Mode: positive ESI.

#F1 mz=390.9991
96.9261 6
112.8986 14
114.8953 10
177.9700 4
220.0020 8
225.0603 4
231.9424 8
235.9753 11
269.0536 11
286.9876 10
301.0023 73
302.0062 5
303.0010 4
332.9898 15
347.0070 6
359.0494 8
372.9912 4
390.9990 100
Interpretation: Tentative formulas, best first: C12H9FN2O10P+ (63% of fragment height); C13H9ClFN2O9+ (63% of fragment height). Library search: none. RT = 14 s

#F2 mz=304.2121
85.0288 100 C4H5O2+
125.0945 5
144.1039 25
145.0524 9
149.0600 6 C9H9O2+
304.2134 23 C15H30NO5+ precursor
Interpretation: Ion formula probably C15H30NO5+. RT = 227 s

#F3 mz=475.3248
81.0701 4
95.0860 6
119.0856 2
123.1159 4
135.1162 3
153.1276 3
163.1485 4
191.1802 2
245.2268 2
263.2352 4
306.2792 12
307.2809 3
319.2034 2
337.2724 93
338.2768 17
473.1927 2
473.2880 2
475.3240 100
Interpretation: Low-mass fragments fit 95.0860 C7H11+. No confident formula. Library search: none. RT = 405 s

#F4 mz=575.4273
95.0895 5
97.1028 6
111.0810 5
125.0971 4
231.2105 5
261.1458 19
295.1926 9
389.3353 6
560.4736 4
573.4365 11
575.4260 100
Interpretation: Low-mass fragments fit 125.0971 C8H13O+, 111.0810 C7H11O+. No confident formula. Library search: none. RT = 579 s

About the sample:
Organism or sample type: Homo sapiens
MS platform: maXis
Preparation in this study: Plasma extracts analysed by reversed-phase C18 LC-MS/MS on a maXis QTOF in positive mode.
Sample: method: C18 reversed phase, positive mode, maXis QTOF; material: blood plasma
Data set: ONR - Human-Plasma - QTOF
Accession: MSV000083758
